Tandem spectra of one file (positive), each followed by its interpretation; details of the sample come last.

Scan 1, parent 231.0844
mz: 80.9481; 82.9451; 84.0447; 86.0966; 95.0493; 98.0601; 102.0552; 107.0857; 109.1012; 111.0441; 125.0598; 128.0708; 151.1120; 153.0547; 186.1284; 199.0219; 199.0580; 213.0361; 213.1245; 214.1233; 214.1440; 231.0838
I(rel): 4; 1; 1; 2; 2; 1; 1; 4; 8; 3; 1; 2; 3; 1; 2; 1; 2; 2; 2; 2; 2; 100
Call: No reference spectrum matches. No confident formula. Mass differences fit CH4O to 199.0580. Small ions: 128.0708 C6H10NO2+, 125.0598 C7H9O2+, 107.0857 C8H11+, 102.0552 C4H8NO2+, 98.0601 C5H8NO+, 95.0493 C6H7O+, 84.0447 C4H6NO+. Commonly read as 84.0447 (glutamate or glutamine fragment), though other structures fit. Retention time: 0.8 min.

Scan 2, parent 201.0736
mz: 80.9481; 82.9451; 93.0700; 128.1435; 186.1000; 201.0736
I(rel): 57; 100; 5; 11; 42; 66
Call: Ion formula probably C7H14NaO5+. This scan alone may not settle the call. Some main peaks are unassigned, so the spectrum may be mixed. Retention time: 0.8 min.

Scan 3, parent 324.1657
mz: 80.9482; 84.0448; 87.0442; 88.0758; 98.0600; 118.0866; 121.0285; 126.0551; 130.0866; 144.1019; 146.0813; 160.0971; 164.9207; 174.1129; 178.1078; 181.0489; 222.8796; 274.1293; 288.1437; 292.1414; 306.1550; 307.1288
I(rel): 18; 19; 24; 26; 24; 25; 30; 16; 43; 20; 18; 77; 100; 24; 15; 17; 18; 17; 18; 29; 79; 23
ion: -; C4H6NO+; C4H7O2+; C4H10NO+; C5H8NO+; C5H12NO2+; C7H5O2+; C6H8NO2+; C6H12NO2+; C7H14NO2+; C6H12NO3+; C7H14NO3+; -; C8H16NO3+; C7H16NO4+; -; -; C12H20NO6+; C13H22NO6+; -; C13H24NO7+; -
Call: Ion C13H26NO8+, likely [M+H]+ of C13H25NO8; structure open. Estimated probability 0.84. Retention time: 0.8 min.

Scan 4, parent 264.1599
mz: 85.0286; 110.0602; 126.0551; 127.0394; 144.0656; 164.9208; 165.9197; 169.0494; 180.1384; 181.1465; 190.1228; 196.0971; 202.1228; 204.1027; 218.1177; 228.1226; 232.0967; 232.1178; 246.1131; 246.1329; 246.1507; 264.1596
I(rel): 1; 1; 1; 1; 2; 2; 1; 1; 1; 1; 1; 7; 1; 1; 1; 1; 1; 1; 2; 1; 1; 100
ion: C4H5O2+; C6H8NO+; C6H8NO2+; C6H7O3+; C6H10NO3+; -; -; -; C11H18NO+; -; C12H16NO+; C10H14NO3+; C13H16NO+; C12H14NO2+; C13H16NO2+; -; -; -; -; -; -; precursor
Call: Ion formula probably C15H22NO3+. Estimated probability 0.88. Retention time: 0.8 min.

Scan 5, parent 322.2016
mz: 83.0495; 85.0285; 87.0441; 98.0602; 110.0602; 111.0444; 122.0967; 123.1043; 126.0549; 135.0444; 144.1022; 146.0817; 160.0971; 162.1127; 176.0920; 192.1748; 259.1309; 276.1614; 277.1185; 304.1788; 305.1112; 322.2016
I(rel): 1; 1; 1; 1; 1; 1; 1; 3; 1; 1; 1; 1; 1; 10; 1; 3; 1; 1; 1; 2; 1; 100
ion: C5H7O+; C4H5O2+; C4H7O2+; C5H8NO+; C6H8NO+; C6H7O2+; C8H12N+; -; C6H8NO2+; C8H7O2+; C7H14NO2+; C6H12NO3+; C7H14NO3+; C7H16NO3+; C7H14NO4+; C13H22N+; -; -; -; -; -; precursor
Call: Ion C18H28NO4+, likely [M+H]+ of C18H27NO4; structure open. This scan alone may not settle the call. Estimated probability 0.70. Retention time: 0.8 min.

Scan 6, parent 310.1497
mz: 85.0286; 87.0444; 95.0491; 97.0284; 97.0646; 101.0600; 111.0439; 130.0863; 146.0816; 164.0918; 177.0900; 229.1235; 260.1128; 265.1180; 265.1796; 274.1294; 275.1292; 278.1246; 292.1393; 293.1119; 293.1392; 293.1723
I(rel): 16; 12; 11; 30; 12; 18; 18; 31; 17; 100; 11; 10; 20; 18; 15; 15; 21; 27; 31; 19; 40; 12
ion: C4H5O2+; C4H7O2+; C6H7O+; C5H5O2+; C6H9O+; C5H9O2+; C6H7O2+; C6H12NO2+; C6H12NO3+; C6H14NO4+; -; -; C11H18NO6+; -; -; C12H20NO6+; -; C11H20NO7+; C12H22NO7+; -; -; -
Call: Ion formula probably C12H24NO8+. Estimated probability 0.59. Retention time: 0.9 min.

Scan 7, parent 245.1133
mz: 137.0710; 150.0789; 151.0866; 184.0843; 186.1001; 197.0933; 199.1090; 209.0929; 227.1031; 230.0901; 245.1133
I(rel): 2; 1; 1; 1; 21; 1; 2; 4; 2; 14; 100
ion: C7H9N2O+; -; C8H11N2O+; -; -; C9H13N2O3+; -; C10H13N2O3+; C10H15N2O4+; C9H14N2O5+•; precursor
Call: Likely Palythine, COC1=C(NCC(=O)O)CC(O)(CO)CC1=N (C10H16N2O5, [M+H]+). Likely class: Carboxylic acids and derivatives. Estimated probability 0.79. Retention time: 0.9 min.
Candidates for C10H16N2O5 [M+H]+, with the chance of each: Palythine, COC1=C(NCC(=O)O)CC(O)(CO)CC1=N 0.79; other 0.21

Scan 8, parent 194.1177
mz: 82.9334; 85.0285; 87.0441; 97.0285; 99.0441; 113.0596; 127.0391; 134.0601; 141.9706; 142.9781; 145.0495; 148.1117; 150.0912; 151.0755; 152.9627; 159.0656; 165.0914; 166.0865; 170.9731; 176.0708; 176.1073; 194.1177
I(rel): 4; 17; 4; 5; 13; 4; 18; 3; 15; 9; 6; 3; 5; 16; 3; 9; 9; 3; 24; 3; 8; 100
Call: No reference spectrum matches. No confident formula. Mass differences fit H2O to 176.1073, C2H4 to 166.0865, CH2O2 to 148.1117. Small ions: 166.0865 C9H12NO2+, 165.0914 C10H13O2+, 151.0755 C9H11O2+, 150.0912 C9H12NO+, 113.0596 C6H9O2+, 99.0441 C5H7O2+, 97.0285 C5H5O2+, 87.0441 C4H7O2+, 85.0285 C4H5O2+. Retention time: 0.9 min.

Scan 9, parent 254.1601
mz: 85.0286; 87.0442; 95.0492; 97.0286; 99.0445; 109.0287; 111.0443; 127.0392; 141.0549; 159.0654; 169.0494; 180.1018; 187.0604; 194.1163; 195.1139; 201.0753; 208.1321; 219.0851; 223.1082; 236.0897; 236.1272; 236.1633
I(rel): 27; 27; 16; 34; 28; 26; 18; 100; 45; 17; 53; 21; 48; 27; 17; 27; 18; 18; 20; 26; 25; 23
ion: C4H5O2+; C4H7O2+; C6H7O+; C5H5O2+; C5H7O2+; C6H5O2+; C6H7O2+; C6H7O3+; C7H9O3+; C7H11O4+; -; -; -; -; -; -; -; -; -; -; -; -
Call: Ion formula probably C10H24NO6+. This spectrum alone may not be enough to confirm it. Estimated probability 0.67. Retention time: 0.9 min.
Candidates for C10H20O6 [M+NH4]+, with the chance of each: O=CCOCCOCCOCCOCCO 0.16; OCCOCCOCCOCC1OCCO1 (in silico) 0.06; other 0.78

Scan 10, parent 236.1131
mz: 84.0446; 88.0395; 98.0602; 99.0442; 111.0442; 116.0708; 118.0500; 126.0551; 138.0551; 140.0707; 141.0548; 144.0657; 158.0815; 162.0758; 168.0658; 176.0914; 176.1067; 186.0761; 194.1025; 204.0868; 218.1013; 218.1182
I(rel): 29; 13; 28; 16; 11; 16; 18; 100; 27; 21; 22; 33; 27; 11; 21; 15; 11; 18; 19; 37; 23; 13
ion: C4H6NO+; C3H6NO2+; C5H8NO+; C5H7O2+; C6H7O2+; C5H10NO2+; C4H8NO3+; C6H8NO2+; C7H8NO2+; C7H10NO2+; C7H9O3+; C6H10NO3+; C7H12NO3+; C6H12NO4+; C8H10NO3+; C7H14NO4+; -; C8H12NO4+; C7H16NO5+; C8H14NO5+; -; -
Call: [M+H]+ of C9H17NO6; probably Methyl 2-acetamido-2-deoxy-glucopyranoside, COC1OC(CO)C(O)C(O)C1NC(C)=O or a near isomer. Likely class: Organooxygen compounds. Estimated probability 0.73. Retention time: 1.0 min.

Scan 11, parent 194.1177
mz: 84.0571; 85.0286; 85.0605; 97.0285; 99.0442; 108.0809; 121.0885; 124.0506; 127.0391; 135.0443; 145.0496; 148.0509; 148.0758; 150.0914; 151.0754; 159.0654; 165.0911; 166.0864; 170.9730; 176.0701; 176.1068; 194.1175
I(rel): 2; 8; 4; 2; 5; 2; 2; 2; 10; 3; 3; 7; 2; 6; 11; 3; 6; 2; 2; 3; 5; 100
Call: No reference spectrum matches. No confident formula. Mass differences fit H2O to 176.1068, C2H4 to 166.0864, C2H6O to 148.0758, C3H9N to 135.0443. Small ions: 166.0864 C9H12NO2+, 165.0911 C10H13O2+, 150.0914 C9H12NO+, 124.0506 C5H6N3O+, 108.0809 C7H10N+, 99.0442 C5H7O2+, 97.0285 C5H5O2+, 85.0286 C4H5O2+. Retention time: 1.0 min.

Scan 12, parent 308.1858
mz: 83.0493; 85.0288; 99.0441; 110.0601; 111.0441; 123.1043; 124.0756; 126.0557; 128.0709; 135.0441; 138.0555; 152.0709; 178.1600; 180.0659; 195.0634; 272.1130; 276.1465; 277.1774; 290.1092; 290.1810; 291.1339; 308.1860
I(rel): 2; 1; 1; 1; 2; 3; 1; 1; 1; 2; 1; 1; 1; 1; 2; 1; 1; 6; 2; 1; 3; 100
ion: C5H7O+; C4H5O2+; C5H7O2+; C6H8NO+; C6H7O2+; -; C7H10NO+; C6H8NO2+; C6H10NO2+; C8H7O2+; C7H8NO2+; C8H10NO2+; C12H20N+; C9H10NO3+; -; -; -; -; -; -; -; precursor
Call: Ion formula probably C17H26NO4+. This scan alone may not settle the call. Estimated probability 0.80. Retention time: 1.0 min.

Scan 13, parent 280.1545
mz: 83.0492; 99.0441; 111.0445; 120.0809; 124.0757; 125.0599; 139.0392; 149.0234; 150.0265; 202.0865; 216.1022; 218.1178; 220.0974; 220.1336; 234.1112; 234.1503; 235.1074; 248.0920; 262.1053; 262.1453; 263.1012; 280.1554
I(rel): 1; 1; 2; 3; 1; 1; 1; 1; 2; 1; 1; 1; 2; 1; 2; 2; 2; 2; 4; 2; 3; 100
ion: C5H7O+; C5H7O2+; C6H7O2+; C8H10N+; C7H10NO+; C7H9O2+; C7H7O3+; C8H5O3+; -; C12H12NO2+; C13H14NO2+; C13H16NO2+; C12H14NO3+; C13H18NO2+; -; -; -; -; -; -; -; precursor
Call: Ion formula probably C15H22NO4+. Estimated probability 0.90. Retention time: 1.1 min.

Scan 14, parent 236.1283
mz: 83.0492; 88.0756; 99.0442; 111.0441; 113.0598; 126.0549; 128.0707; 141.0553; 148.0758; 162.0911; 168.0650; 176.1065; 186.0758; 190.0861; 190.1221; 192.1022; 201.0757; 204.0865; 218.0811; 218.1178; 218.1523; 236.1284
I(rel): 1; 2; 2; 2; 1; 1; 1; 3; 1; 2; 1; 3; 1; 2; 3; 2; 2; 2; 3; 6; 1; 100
ion: C5H7O+; C4H10NO+; C5H7O2+; C6H7O2+; C6H9O2+; C6H8NO2+; C6H10NO2+; C7H9O3+; C9H10NO+; C10H12NO+; C8H10NO3+; C11H14NO+; -; C11H12NO2+; C12H16NO+; C11H14NO2+; -; -; -; C13H16NO2+; -; precursor
Call: Ion C13H18NO3+, likely [M+H]+ of C13H17NO3; structure open. Estimated probability 0.70. Retention time: 1.2 min.

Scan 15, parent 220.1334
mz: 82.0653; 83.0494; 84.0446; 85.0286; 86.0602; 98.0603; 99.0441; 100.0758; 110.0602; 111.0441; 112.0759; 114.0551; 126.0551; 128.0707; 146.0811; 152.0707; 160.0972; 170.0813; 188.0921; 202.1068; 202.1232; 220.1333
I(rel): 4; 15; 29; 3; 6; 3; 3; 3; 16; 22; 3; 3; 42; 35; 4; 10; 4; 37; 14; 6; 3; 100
ion: C5H8N+; C5H7O+; C4H6NO+; C4H5O2+; C4H8NO+; C5H8NO+; C5H7O2+; C5H10NO+; C6H8NO+; C6H7O2+; C6H10NO+; C5H8NO2+; C6H8NO2+; C6H10NO2+; -; C8H10NO2+; -; -; -; -; C13H16NO+; precursor
Call: Ion C13H18NO2+, likely [M+H]+ of C13H17NO2; structure open. Estimated probability 0.80. Retention time: 1.2 min.

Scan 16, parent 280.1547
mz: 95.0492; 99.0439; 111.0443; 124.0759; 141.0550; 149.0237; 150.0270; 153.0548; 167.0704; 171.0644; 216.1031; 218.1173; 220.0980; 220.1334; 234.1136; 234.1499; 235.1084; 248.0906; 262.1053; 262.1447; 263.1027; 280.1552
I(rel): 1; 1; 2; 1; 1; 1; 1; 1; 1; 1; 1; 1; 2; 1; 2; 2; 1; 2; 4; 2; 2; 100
ion: C6H7O+; C5H7O2+; C6H7O2+; C7H10NO+; C7H9O3+; C8H5O3+; -; C8H9O3+; C9H11O3+; -; C13H14NO2+; C13H16NO2+; C12H14NO3+; C13H18NO2+; C13H16NO3+; C14H20NO2+; -; -; -; C15H20NO3+; -; precursor
Call: Ion formula probably C15H22NO4+. Estimated probability 0.90. Retention time: 1.2 min.

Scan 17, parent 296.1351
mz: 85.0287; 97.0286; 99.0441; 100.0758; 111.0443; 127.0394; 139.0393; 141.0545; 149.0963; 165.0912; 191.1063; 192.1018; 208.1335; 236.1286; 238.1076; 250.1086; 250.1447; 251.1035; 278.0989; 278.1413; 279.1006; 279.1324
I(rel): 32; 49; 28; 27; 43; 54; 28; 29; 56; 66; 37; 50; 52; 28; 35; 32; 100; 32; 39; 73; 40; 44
ion: C4H5O2+; C5H5O2+; C5H7O2+; -; C6H7O2+; C6H7O3+; C7H7O3+; C7H9O3+; C10H13O+; C10H13O2+; -; -; -; -; -; -; -; -; -; -; -; -
Call: Ion formula probably C11H22NO8+. This scan alone may not settle the call. Estimated probability 0.90. Retention time: 1.3 min.

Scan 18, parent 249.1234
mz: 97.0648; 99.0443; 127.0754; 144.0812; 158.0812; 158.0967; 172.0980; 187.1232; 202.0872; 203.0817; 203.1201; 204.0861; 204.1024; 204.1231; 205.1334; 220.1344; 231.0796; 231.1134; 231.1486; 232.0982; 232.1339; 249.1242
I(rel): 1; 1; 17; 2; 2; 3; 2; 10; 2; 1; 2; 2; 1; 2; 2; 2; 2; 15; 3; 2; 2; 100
ion: C6H9O+; C5H7O2+; C7H11O2+; C10H10N+; C7H12NO3+; C11H12N+; C8H14NO3+; C12H15N2+; C12H12NO2+; C11H11N2O2+; -; -; C12H14NO2+; -; C12H17N2O+; -; -; C13H15N2O2+; -; -; -; precursor
Call: Ion C13H17N2O3+, likely [M+H]+ of C13H16N2O3; structure open. Estimated probability 0.82. Retention time: 1.3 min.

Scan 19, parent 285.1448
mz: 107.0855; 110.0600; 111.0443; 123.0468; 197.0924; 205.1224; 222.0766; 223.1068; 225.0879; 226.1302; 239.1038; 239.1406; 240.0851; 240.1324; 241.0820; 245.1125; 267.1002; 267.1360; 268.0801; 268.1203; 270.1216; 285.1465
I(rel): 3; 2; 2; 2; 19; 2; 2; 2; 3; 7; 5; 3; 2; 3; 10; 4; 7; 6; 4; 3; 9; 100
ion: C8H11+; C6H8NO+; C6H7O2+; -; C9H13N2O3+; -; C11H12NO4+; -; C10H13N2O4+; -; C11H15N2O4+; -; -; -; C10H13N2O5+; -; -; -; -; -; C12H18N2O5+•; precursor
Call: Ion C13H21N2O5+, likely [M+H]+ of C13H20N2O5; structure open. Estimated probability 0.81. Retention time: 1.3 min.

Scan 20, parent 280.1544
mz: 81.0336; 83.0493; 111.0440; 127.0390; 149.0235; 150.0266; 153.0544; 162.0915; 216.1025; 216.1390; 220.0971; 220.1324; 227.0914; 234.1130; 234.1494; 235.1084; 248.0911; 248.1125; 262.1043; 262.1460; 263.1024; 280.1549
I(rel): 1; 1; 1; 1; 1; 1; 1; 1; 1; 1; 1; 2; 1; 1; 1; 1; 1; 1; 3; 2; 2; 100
ion: C5H5O+; C5H7O+; C6H7O2+; C6H7O3+; C8H5O3+; -; C8H9O3+; C10H12NO+; C13H14NO2+; C14H18NO+; C12H14NO3+; -; -; C13H16NO3+; C14H20NO2+; -; -; -; -; -; -; precursor
Call: Ion formula probably C15H22NO4+. Estimated probability 0.75. Retention time: 1.3 min.

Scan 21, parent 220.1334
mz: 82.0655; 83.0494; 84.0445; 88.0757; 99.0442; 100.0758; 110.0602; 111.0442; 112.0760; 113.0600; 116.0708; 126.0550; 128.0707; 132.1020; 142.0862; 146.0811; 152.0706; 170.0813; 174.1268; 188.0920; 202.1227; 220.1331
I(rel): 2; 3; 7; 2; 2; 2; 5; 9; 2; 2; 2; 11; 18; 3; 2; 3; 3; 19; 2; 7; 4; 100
ion: C5H8N+; C5H7O+; C4H6NO+; C4H10NO+; C5H7O2+; C5H10NO+; C6H8NO+; C6H7O2+; C6H10NO+; C6H9O2+; C5H10NO2+; C6H8NO2+; C6H10NO2+; C6H14NO2+; C7H12NO2+; -; C8H10NO2+; -; -; -; C13H16NO+; precursor
Call: Ion C13H18NO2+, likely [M+H]+ of C13H17NO2; structure open. Estimated probability 0.79. Retention time: 1.4 min.

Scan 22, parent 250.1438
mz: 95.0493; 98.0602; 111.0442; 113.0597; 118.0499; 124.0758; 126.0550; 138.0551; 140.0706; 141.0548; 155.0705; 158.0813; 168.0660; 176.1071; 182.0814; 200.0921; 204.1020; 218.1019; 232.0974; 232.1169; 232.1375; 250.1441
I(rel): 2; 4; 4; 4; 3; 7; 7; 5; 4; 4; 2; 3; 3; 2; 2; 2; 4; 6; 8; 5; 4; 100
ion: C6H7O+; C5H8NO+; C6H7O2+; C6H9O2+; C4H8NO3+; C7H10NO+; C6H8NO2+; C7H8NO2+; C7H10NO2+; C7H9O3+; C8H11O3+; C7H12NO3+; C8H10NO3+; C11H14NO+; C9H12NO3+; -; C12H14NO2+; -; -; -; -; precursor
Call: Composition C14H20NO3+; not identified further. Estimated probability 0.99. Retention time: 1.4 min.

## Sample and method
Source given for the study: Ocean Environmental Samples
Mass spectrometer: Q Exactive
Method: Q Exactive
Dataset: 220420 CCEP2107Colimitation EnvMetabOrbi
Tags: Ocean
Repository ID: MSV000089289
